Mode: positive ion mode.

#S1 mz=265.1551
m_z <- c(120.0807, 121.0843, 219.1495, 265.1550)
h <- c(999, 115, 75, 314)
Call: [M+H]+ of C14H20N2O3; probably Phenylalanylvaline, CC(C)C(NC(=O)C(N)Cc1ccccc1)C(=O)O or a near isomer. Eluted at 149 s.
Peak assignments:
  120.0807 C8H10N+ (loss of C6H11NO3)
  219.1495 C13H19N2O+ (loss of CH2O2)
  265.1550 C14H21N2O3+ precursor
Structure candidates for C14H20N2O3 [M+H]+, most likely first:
  Phenylalanylvaline, CC(C)C(NC(=O)C(N)Cc1ccccc1)C(=O)O: 0.81
  something else: 0.19

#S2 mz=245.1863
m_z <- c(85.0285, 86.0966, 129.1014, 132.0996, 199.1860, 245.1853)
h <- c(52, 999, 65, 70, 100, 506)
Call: Likely formula C12H24N2O3 ([M+H]+, ion C12H25N2O3+). Class: Carboxylic acids and derivatives. A better scan would help confirm this. Eluted at 149 s.
Peak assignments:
  85.0285 C4H5O2+ (loss of C8H20N2O)
  86.0966 C5H12N+ (loss of C7H13NO3)
  129.1014 C6H13N2O+ (loss of C6H12O2)
  245.1853 C12H25N2O3+ precursor
Structure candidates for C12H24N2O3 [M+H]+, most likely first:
  Leucylleucine, CC(C)CC(N)C(=O)NC(CC(C)C)C(=O)O: 0.24
  H-Leu-Ile-OH, CCC(C)C(NC(=O)C(N)CC(C)C)C(=O)O: 0.07
  H-Ile-Leu-OH, CCC(C)C(N)C(=O)NC(CC(C)C)C(=O)O: 0.05
  something else: 0.64

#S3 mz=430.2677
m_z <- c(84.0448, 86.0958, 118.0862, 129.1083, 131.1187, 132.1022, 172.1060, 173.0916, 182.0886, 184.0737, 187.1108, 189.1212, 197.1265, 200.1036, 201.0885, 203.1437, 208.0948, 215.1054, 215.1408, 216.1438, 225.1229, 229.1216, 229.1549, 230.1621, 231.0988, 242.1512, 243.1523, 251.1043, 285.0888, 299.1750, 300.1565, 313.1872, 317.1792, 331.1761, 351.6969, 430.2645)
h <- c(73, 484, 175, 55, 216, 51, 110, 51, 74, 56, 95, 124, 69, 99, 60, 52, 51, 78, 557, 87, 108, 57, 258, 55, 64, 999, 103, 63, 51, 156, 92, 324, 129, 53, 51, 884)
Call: Ion formula probably C19H36N5O6+. A better scan would help confirm this. Eluted at 150 s.
Peak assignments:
  84.0448 C4H6NO+
  86.0958 C5H12N+
  118.0862 C5H12NO2+
  131.1187 C6H15N2O+
  132.1022 C6H14NO2+
  173.0916 C7H13N2O3+
  200.1036 C8H14N3O3+
  201.0885 C8H13N2O4+
  203.1437 C14H19O+
  215.1408 C13H17N3+•
  225.1229 C11H17N2O3+
  229.1216 C15H17O2+
  229.1549 C11H21N2O3+
  230.1621 C9H20N5O2+
  231.0988 C9H15N2O5+ (loss of C10H21N3O)
  242.1512 C11H20N3O3+ (loss of C8H16N2O3)
  299.1750 C18H23N2O2+ (loss of CH13N3O4)
  300.1565 C13H22N3O5+ (loss of C6H14N2O)
  313.1872 C14H25N4O4+ (loss of C5H11NO2)
  331.1761 C17H23N4O3+ (loss of C2H13NO3)
  430.2645 C19H36N5O6+ precursor

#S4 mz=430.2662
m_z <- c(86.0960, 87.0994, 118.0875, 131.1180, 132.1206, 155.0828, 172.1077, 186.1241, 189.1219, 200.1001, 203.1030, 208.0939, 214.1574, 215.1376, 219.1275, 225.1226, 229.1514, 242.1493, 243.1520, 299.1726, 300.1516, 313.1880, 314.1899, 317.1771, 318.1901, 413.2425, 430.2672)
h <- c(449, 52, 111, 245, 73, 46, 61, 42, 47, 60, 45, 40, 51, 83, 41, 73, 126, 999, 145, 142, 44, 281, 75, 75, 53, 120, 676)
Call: Ion formula probably C19H36N5O6+. A better scan would help confirm this. Eluted at 150 s.
Peak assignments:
  86.0960 C5H12N+
  131.1180 C6H15N2O+
  172.1077 C7H14N3O2+
  186.1241 C8H16N3O2+
  203.1030 C8H15N2O4+
  208.0939 C6H14N3O5+
  225.1226 C11H17N2O3+
  242.1493 C11H20N3O3+ (loss of C8H16N2O3)
  299.1726 C13H23N4O4+ (loss of C6H13NO2)
  313.1880 C14H25N4O4+ (loss of C5H11NO2)
  413.2425 C19H33N4O6+ (loss of NH3)
  430.2672 C19H36N5O6+ precursor

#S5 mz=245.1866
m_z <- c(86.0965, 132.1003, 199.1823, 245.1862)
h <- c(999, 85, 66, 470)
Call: Tentatively Leucylleucine, CC(C)CC(N)C(=O)NC(CC(C)C)C(=O)O or a related isomer (C12H24N2O3, [M+H]+). Eluted at 152 s.
Peak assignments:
  86.0965 C5H12N+ (loss of C7H13NO3)
  245.1862 C12H25N2O3+ precursor
Structure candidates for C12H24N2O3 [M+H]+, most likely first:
  Leucylleucine, CC(C)CC(N)C(=O)NC(CC(C)C)C(=O)O: 0.56
  H-Leu-Ile-OH, CCC(C)C(NC(=O)C(N)CC(C)C)C(=O)O: 0.05
  H-Ile-Leu-OH, CCC(C)C(N)C(=O)NC(CC(C)C)C(=O)O: 0.04
  Isoleucylisoleucine, CCC(C)C(N)C(=O)NC(C(=O)O)C(C)CC: 0.03
  something else: 0.32

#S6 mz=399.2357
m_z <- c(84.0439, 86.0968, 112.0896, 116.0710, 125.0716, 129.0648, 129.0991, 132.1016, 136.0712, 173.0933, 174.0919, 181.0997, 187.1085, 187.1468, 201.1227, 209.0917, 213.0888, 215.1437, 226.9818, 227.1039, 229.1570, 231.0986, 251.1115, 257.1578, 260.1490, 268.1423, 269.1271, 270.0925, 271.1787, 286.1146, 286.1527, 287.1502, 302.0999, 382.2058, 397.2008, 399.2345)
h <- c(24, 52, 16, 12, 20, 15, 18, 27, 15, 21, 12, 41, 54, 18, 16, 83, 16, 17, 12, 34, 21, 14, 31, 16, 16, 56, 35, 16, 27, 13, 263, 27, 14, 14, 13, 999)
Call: Small ions: 125.0716 C6H9N2O+, 86.0968 C5H12N+, 84.0439 C4H6NO+. Eluted at 152 s.

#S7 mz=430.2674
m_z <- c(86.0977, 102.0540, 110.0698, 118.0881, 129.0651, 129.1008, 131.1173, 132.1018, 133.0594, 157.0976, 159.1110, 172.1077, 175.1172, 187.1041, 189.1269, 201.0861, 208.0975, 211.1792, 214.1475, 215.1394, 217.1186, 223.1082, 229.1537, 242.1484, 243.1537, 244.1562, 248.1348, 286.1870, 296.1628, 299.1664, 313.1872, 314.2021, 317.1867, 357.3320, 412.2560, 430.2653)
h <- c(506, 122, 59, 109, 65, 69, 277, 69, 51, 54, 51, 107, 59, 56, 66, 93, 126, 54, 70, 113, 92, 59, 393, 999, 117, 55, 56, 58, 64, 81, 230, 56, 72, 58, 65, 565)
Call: Ion formula probably C19H36N5O6+. A better scan would help confirm this. Eluted at 152 s.

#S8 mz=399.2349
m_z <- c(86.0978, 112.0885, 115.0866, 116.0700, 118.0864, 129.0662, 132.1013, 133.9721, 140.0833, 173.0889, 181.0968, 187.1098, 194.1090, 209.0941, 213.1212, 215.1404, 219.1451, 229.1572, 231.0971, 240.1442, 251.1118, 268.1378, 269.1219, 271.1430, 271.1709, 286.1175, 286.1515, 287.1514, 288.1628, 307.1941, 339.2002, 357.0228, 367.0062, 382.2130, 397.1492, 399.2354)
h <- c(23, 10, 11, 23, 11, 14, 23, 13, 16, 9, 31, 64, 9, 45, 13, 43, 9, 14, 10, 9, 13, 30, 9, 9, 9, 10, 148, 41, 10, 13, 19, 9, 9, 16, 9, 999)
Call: Small ions: 118.0864 C5H12NO2+, 116.0700 C5H10NO2+, 115.0866 C5H11N2O+. Eluted at 153 s.

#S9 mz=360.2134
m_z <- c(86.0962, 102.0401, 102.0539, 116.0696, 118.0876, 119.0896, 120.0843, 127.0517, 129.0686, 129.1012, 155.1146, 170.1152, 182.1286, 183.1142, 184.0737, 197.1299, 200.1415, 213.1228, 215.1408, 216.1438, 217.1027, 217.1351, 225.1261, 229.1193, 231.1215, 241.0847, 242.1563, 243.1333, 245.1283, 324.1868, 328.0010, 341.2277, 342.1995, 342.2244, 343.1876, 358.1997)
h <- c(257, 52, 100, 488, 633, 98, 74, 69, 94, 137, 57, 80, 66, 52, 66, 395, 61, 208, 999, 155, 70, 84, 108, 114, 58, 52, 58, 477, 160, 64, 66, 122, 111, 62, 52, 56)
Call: Likely formula C16H29N3O6 ([M+H]+, ion C16H30N3O6+). Eluted at 153 s.
Peak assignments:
  86.0962 C5H12N+
  182.1286 C9H16N3O+ (loss of C7H14O5)
  197.1299 C10H17N2O2+ (loss of C6H13NO4)
  213.1228 C10H17N2O3+ (loss of C6H13NO3)
  215.1408 C13H17N3+•
  217.1351 C13H17N2O+ (loss of C3H13NO5)
  225.1261 C14H15N3+•
  229.1193 C10H17N2O4+ (loss of C6H13NO2)
  243.1333 C11H19N2O4+ (loss of C5H11NO2)
  245.1283 C14H17N2O2+ (loss of C2H13NO4)
  343.1876 C16H27N2O6+ (loss of NH3)
Structure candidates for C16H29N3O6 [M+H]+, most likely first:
  Leu-Glu-Val, CC(C)CC(N)C(=O)NC(CCC(=O)O)C(=O)NC(C(=O)O)C(C)C: 0.14
  Ile-Glu-Val, CCC(C)C(N)C(=O)NC(CCC(=O)O)C(=O)NC(C(=O)O)C(C)C: 0.11
  Glu-Ile-Val, CCC(C)C(NC(=O)C(N)CCC(=O)O)C(=O)NC(C(=O)O)C(C)C: 0.09
  Glu-Leu-Val, CC(C)CC(NC(=O)C(N)CCC(=O)O)C(=O)NC(C(=O)O)C(C)C: 0.05
  something else: 0.61

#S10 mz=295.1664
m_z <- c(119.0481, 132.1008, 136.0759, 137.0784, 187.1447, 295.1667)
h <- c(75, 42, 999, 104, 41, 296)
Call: Likely formula C15H22N2O4 ([M+H]+, ion C15H23N2O4+). A better scan would help confirm this. Eluted at 154 s.
Peak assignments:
  136.0759 C8H10NO+ (loss of C7H13NO3)
  187.1447 C9H19N2O2+ (loss of C6H4O2)
  295.1667 C15H23N2O4+ precursor
Structure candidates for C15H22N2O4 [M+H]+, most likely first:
  H-Tyr-Leu-OH, CC(C)CC(NC(=O)C(N)Cc1ccc(O)cc1)C(=O)O: 0.10
  H-Tyr-Ile-OH, CCC(C)C(NC(=O)C(N)Cc1ccc(O)cc1)C(=O)O: 0.03
  CCCCC(NC(=O)C(N)Cc1ccc(O)cc1)C(=O)O: 0.03
  something else: 0.84

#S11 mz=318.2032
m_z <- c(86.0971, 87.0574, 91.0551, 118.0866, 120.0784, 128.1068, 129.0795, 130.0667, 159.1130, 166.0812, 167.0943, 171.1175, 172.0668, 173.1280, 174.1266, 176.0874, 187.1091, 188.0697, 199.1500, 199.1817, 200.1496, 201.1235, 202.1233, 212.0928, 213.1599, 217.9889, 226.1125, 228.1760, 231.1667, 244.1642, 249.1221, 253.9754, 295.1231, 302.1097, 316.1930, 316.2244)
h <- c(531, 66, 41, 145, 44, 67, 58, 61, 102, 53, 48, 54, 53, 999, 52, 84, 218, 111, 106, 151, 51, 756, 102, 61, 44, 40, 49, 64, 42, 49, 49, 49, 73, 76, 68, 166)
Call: Likely formula C14H27N3O5 ([M+H]+, ion C14H28N3O5+). Eluted at 154 s.
Peak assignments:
  86.0971 C5H12N+
  91.0551 C7H7+
  118.0866 C5H12NO2+
  128.1068 C7H14NO+ (loss of C7H14N2O4)
  159.1130 C7H15N2O2+ (loss of C7H13NO3)
  171.1175 C13H15+ (loss of CH13N3O5)
  173.1280 C8H17N2O2+ (loss of C6H11NO3)
  187.1091 C8H15N2O3+ (loss of C6H13NO2)
  199.1817 C11H23N2O+ (loss of C3H5NO4)
  201.1235 C9H17N2O3+ (loss of C5H11NO2)
  202.1233 C13H16NO+ (loss of CH12N2O4)
  213.1599 C11H21N2O2+ (loss of C3H7NO3)
Structure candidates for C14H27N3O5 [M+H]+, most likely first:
  Ser-Ile-Val, CCC(C)C(NC(=O)C(N)CO)C(=O)NC(C(=O)O)C(C)C: 0.38
  Ser-Leu-Val, CC(C)CC(NC(=O)C(N)CO)C(=O)NC(C(=O)O)C(C)C: 0.15
  something else: 0.47

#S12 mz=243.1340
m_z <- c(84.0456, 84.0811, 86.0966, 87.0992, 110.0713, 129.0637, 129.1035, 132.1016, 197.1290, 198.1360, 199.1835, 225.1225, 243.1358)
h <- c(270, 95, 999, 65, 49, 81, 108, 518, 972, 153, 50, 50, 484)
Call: Likely formula C11H18N2O4 ([M+H]+, ion C11H19N2O4+). Class: Carboxylic acids and derivatives. Eluted at 155 s.
Peak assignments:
  84.0811 C5H10N+ (loss of C6H9NO4)
  86.0966 C5H12N+ (loss of C6H7NO4)
  132.1016 C6H14NO2+ (loss of C5H5NO2)
  197.1290 C10H17N2O2+ (loss of CH2O2)
  225.1225 C11H17N2O3+ (loss of H2O)
  243.1358 C11H19N2O4+ precursor
Structure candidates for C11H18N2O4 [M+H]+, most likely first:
  3-(5-butan-2-yl-3,6-dioxopiperazin-2-yl)propanoic acid, CCC(C)C1NC(=O)C(CCC(=O)O)NC1=O: 0.07
  PyroglutamylIsoleucine, CCC(C)C(NC(=O)C1CCC(=O)N1)C(=O)O: 0.06
  Pyroglutamylleucine, CC(C)CC(NC(=O)C1CCC(=O)N1)C(=O)O: 0.05
  something else: 0.82

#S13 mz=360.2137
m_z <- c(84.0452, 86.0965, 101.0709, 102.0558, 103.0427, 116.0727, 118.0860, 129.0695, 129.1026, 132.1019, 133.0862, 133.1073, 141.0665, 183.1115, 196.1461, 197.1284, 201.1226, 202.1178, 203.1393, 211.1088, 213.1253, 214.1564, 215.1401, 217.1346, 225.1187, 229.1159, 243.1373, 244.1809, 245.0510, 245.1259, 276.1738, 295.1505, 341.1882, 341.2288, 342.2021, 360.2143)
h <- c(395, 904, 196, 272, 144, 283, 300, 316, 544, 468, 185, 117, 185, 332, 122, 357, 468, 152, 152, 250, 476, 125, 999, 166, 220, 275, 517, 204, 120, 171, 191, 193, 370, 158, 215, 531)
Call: Ion formula probably C16H30N3O6+. Eluted at 155 s.
Peak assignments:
  84.0452 C4H6NO+
  86.0965 C5H12N+
  101.0709 C4H9N2O+
  102.0558 C4H8NO2+
  103.0427 C7H5N+•
  118.0860 C5H12NO2+
  129.0695 C10H9+
  129.1026 C6H13N2O+
  132.1019 C6H14NO2+
  133.0862 C6H13O3+
  141.0665 C6H9N2O2+
  197.1284 C10H17N2O2+ (loss of C6H13NO4)
  201.1226 C9H17N2O3+ (loss of C7H13NO3)
  202.1178 C8H16N3O3+ (loss of C8H14O3)
  203.1393 C9H19N2O3+ (loss of C7H11NO3)
  211.1088 C10H15N2O3+ (loss of C6H15NO3)
  213.1253 C13H15N3+•
  215.1401 C10H19N2O3+ (loss of C6H11NO3)
  217.1346 C13H17N2O+ (loss of C3H13NO5)
  243.1373 C14H17N3O+•
  244.1809 C15H22N3+ (loss of CH8O6)
  342.2021 C16H28N3O5+ (loss of H2O)
  360.2143 C16H30N3O6+ precursor
Structure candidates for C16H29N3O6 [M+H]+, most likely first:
  Leu-Glu-Val, CC(C)CC(N)C(=O)NC(CCC(=O)O)C(=O)NC(C(=O)O)C(C)C: 0.14
  Ile-Glu-Val, CCC(C)C(N)C(=O)NC(CCC(=O)O)C(=O)NC(C(=O)O)C(C)C: 0.07
  Glu-Ile-Val, CCC(C)C(NC(=O)C(N)CCC(=O)O)C(=O)NC(C(=O)O)C(C)C: 0.04
  something else: 0.75

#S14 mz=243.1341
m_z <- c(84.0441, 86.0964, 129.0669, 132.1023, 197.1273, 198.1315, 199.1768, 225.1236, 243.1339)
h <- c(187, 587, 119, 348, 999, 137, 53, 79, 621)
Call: Likely formula C11H18N2O4 ([M+H]+, ion C11H19N2O4+). Eluted at 155 s.
Peak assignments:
  84.0441 C4H6NO+ (loss of C7H13NO3)
  86.0964 C5H12N+ (loss of C6H7NO4)
  129.0669 C5H9N2O2+ (loss of C6H10O2)
  132.1023 C6H14NO2+ (loss of C5H5NO2)
  225.1236 C11H17N2O3+ (loss of H2O)
  243.1339 C11H19N2O4+ precursor
Structure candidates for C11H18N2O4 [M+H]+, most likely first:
  3-(5-butan-2-yl-3,6-dioxopiperazin-2-yl)propanoic acid, CCC(C)C1NC(=O)C(CCC(=O)O)NC1=O: 0.07
  PyroglutamylIsoleucine, CCC(C)C(NC(=O)C1CCC(=O)N1)C(=O)O: 0.06
  Pyroglutamylleucine, CC(C)CC(NC(=O)C1CCC(=O)N1)C(=O)O: 0.05
  something else: 0.82

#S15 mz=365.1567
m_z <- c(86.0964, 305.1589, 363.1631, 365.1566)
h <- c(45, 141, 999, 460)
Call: Ion formula probably C15H21N6O5+. The call may need more than this one scan. Much of the strong signal is not assigned to this ion. Eluted at 156 s.

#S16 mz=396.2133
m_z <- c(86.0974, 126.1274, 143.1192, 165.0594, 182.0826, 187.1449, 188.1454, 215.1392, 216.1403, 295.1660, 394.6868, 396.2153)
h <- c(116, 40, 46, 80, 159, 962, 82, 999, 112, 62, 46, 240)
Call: Likely formula C19H29N3O6 ([M+H]+, ion C19H30N3O6+). Eluted at 159 s.
Peak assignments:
  86.0974 C5H12N+
  126.1274 C8H16N+
  187.1449 C9H19N2O2+
  215.1392 C10H19N2O3+ (loss of C9H11NO3)
  295.1660 C15H23N2O4+ (loss of C4H7NO2)
  396.2153 C19H30N3O6+ precursor
Structure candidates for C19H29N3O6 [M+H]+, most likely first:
  Thr-Ile-Tyr, CCC(C)C(NC(=O)C(N)C(C)O)C(=O)NC(Cc1ccc(O)cc1)C(=O)O: 0.07
  Thr-Leu-Tyr, CC(C)CC(NC(=O)C(N)C(C)O)C(=O)NC(Cc1ccc(O)cc1)C(=O)O: 0.04
  something else: 0.89

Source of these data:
Organism: Homo sapiens
Mass spectrometer: maXis
Study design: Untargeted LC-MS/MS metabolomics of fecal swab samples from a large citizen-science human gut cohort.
Material: feces
Extract: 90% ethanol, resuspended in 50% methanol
Clinical group: unhealthy (not otherwise specified)
Title: AmericanGut3K dataset
